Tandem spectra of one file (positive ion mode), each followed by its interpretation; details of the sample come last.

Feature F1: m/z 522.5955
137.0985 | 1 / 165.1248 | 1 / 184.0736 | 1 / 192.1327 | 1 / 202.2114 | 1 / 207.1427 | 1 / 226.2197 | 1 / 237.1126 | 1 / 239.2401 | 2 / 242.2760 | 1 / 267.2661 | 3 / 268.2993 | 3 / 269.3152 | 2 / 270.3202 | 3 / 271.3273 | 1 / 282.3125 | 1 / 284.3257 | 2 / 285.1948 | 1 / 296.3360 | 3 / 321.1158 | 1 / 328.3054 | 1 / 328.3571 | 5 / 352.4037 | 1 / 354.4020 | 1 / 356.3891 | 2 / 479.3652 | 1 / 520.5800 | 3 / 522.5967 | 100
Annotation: Ion formula probably C36H76N+. tR 9.2 min.

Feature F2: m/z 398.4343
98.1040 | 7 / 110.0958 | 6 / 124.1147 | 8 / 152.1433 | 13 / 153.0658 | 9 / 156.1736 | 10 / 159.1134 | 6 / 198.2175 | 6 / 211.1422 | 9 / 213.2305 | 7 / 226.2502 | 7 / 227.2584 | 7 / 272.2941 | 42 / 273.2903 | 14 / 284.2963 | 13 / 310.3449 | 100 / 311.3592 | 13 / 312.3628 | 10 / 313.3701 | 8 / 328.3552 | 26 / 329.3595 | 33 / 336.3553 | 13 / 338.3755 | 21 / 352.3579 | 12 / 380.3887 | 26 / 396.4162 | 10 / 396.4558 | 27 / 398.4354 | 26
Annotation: Ion formula probably C26H56NO+. Estimated probability 0.83. tR 9.2 min.
Peak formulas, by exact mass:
- m/z 156.1736 C10H22N+
- m/z 272.2941 C17H38NO+ (C9H18 lost)
- m/z 310.3449 C21H44N+ (C5H12O lost)
- m/z 312.3628 C21H46N+ (C5H10O lost)
- m/z 328.3552 C21H46NO+ (C5H10 lost)
- m/z 338.3755 C23H48N+ (C3H8O lost)
- m/z 398.4354 precursor

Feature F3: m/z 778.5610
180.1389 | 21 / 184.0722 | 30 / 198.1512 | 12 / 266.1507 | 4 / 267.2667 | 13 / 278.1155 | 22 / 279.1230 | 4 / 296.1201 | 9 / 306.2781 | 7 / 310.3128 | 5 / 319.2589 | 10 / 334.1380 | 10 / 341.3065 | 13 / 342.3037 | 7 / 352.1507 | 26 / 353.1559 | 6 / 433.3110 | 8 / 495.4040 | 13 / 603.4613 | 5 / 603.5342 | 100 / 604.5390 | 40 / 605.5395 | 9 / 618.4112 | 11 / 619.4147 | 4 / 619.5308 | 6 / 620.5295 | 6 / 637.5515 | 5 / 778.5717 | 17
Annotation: Probably PE 36:1;O2, C41H80NO10P, as [M+H]+. This scan alone may not settle the call. Estimated probability 0.82. tR 9.3 min.
Peak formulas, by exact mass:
- m/z 184.0722 C5H15NO4P+
- m/z 266.1507 C11H25NO4P+
- m/z 267.2667 C18H35O+
- m/z 279.1230 C15H19O5+
- m/z 306.2781 C20H36NO+
- m/z 341.3065 C24H39N+•
- m/z 352.1507 C14H27NO7P+
- m/z 495.4040 C30H55O5+
- m/z 603.5342 C39H71O4+ (C2H10NO6P lost)
- m/z 618.4112 C32H61NO8P+ (C9H20O2 lost)
- m/z 619.5308 C39H71O5+ (C2H10NO5P lost)
- m/z 637.5515 C36H78O6P+ (C5H3NO4 lost)

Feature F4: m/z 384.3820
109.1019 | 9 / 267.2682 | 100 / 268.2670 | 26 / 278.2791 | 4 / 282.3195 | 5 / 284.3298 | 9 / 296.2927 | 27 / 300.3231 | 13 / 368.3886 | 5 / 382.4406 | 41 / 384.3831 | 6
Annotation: Ion formula probably C24H50NO2+. This scan alone may not settle the call. Estimated probability 0.73. tR 9.3 min.
Peak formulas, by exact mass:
- m/z 267.2682 C18H35O+ (C6H15NO lost)
- m/z 284.3298 C19H42N+ (C5H8O2 lost)
- m/z 296.2927 C19H38NO+ (C5H12O lost)
- m/z 384.3831 precursor

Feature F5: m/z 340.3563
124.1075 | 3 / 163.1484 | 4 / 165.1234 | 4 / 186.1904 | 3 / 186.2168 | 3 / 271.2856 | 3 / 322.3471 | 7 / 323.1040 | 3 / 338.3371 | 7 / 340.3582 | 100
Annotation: Ion formula probably C22H46NO+. tR 9.3 min.

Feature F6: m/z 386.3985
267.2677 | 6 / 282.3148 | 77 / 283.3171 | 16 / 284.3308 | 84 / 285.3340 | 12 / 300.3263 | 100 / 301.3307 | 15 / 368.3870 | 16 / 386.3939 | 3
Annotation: Ion C24H52NO2+, likely [M+H]+ of C24H51NO2; structure open. Estimated probability 0.72. tR 9.3 min.
Peak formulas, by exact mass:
- m/z 282.3148 C19H40N+ (C5H12O2 lost)
- m/z 284.3308 C19H42N+ (C5H10O2 lost)
- m/z 300.3263 C19H42NO+ (C5H10O lost)
- m/z 368.3870 C24H50NO+ (H2O lost)
- m/z 386.3939 precursor

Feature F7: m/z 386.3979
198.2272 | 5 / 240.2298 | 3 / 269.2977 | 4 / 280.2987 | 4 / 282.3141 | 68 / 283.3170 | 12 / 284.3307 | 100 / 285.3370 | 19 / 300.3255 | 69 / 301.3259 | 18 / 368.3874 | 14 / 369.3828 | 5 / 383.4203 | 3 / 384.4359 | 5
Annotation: Ion C24H52NO2+, likely [M+H]+ of C24H51NO2; structure open. Estimated probability 0.71. tR 9.4 min.
Peak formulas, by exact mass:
- m/z 282.3141 C19H40N+ (C5H12O2 lost)
- m/z 284.3307 C19H42N+ (C5H10O2 lost)
- m/z 300.3255 C19H42NO+ (C5H10O lost)
- m/z 368.3874 C24H50NO+ (H2O lost)

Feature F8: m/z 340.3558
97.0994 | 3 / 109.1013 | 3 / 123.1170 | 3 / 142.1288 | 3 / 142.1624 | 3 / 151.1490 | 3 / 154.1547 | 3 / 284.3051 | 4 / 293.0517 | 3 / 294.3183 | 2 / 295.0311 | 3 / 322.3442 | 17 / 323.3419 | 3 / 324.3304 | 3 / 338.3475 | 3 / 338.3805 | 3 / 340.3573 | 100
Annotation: Ion formula C22H46NO+; adduct and structure open. tR 9.4 min.

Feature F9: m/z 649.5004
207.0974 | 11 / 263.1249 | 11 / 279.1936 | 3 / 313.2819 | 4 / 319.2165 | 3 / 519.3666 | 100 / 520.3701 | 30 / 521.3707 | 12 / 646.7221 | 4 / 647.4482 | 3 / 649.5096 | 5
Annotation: Ion formula probably C37H70NaO7+. This scan alone may not settle the call. Estimated probability 0.76. tR 9.5 min.
Peak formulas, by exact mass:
- m/z 207.0974 C10H16NaO3+
- m/z 263.1249 C13H20NaO4+
- m/z 519.3666 C29H52NaO6+ (C8H18O lost)

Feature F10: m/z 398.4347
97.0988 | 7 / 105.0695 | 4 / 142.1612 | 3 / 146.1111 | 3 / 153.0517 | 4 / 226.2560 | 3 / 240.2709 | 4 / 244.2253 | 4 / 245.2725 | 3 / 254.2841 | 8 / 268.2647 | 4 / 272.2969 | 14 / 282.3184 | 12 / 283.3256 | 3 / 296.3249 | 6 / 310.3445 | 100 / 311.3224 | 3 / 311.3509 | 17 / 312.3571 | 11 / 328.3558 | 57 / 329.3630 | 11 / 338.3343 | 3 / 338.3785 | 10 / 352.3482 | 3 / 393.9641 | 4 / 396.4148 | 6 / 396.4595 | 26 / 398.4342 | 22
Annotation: Ion formula probably C26H56NO+. This scan alone may not settle the call. Estimated probability 0.84. tR 9.5 min.
Peak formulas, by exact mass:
- m/z 254.2841 C17H36N+ (C9H20O lost)
- m/z 310.3445 C21H44N+ (C5H12O lost)
- m/z 328.3558 C21H46NO+ (C5H10 lost)
- m/z 338.3785 C23H48N+ (C3H8O lost)
- m/z 398.4342 precursor

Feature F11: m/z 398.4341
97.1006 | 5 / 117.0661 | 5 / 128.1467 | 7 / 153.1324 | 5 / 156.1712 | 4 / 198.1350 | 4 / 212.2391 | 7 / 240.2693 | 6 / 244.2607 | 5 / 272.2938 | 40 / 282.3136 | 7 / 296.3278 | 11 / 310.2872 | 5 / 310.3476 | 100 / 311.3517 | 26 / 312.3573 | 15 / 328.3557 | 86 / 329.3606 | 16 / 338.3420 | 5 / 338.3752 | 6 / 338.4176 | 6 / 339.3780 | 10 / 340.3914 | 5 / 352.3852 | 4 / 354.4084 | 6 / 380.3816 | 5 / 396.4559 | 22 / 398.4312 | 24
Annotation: Ion formula probably C26H56NO+. tR 9.5 min.

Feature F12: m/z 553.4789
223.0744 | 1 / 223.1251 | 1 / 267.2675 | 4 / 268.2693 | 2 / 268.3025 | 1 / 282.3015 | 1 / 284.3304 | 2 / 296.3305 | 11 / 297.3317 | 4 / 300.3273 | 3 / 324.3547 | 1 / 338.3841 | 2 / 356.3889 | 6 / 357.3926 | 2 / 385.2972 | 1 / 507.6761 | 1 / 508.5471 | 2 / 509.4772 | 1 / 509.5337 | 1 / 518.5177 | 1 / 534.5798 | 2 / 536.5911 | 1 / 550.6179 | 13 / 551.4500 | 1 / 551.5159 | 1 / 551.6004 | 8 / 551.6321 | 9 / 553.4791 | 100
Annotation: Ion formula probably C32H66NaO5+. This ion alone may not settle the call. tR 9.6 min.

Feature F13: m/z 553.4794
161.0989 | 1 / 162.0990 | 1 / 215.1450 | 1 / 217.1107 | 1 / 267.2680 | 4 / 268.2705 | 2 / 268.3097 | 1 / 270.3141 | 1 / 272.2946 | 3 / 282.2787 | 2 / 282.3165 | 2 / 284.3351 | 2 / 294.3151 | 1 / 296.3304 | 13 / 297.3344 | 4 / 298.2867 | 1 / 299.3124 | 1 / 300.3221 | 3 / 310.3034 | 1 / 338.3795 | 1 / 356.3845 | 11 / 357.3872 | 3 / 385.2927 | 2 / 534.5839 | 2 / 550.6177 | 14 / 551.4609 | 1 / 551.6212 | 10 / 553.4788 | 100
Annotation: Ion formula probably C32H66NaO5+. This ion alone may not settle the call. tR 9.7 min.

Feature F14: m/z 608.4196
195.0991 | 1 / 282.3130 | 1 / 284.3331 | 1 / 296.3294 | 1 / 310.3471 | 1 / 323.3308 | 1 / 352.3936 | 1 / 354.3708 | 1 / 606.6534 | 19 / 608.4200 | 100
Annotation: Ion formula probably C36H60NNaO3P+. This ion alone may not settle the call. tR 9.7 min.

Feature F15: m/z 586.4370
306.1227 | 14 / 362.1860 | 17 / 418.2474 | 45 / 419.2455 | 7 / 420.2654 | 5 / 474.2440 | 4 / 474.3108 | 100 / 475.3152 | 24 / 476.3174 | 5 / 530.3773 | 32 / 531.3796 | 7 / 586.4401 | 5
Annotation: Ion C36H61NO3P+, likely [M+H]+ of C36H60NO3P; structure open. Likely class: Benzene and substituted derivatives. Estimated probability 0.81. tR 9.7 min.
Candidates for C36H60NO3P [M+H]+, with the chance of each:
- CCCCN(CCCC)P(=O)(Oc1ccc(C(C)(C)C)cc1C(C)(C)C)Oc1ccc(C(C)(C)C)cc1C(C)(C)C (in silico) 0.11
- CC(C)(C)c1cc(C(C)(C)C)c(OP(N)(=O)Oc2c(C(C)(C)C)cc(C(C)(C)C)cc2C(C)(C)C)c(C(C)(C)C)c1 (in silico) 0.03
- none of these 0.86
Peak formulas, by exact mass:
- m/z 306.1227 C16H21NO3P+
- m/z 362.1860 C20H29NO3P+
- m/z 418.2474 C24H37NO3P+ (C12H24 lost)
- m/z 420.2654 C24H39NO3P+ (C12H22 lost)
- m/z 474.3108 C28H45NO3P+ (C8H16 lost)
- m/z 586.4401 precursor

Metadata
Organism: Trachymyrmex septentrionalis fungus garden with fungus
Mass spectrometer: maXis
Study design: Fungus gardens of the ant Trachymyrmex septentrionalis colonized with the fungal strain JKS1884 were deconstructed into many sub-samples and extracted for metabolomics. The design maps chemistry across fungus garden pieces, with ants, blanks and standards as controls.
Run details: strain: JKS1884; extract: dichloromethane-methanol 2:1; material: fungus garden; method: C18 reverse phase, ESI positive, maXis Q-TOF
Dataset: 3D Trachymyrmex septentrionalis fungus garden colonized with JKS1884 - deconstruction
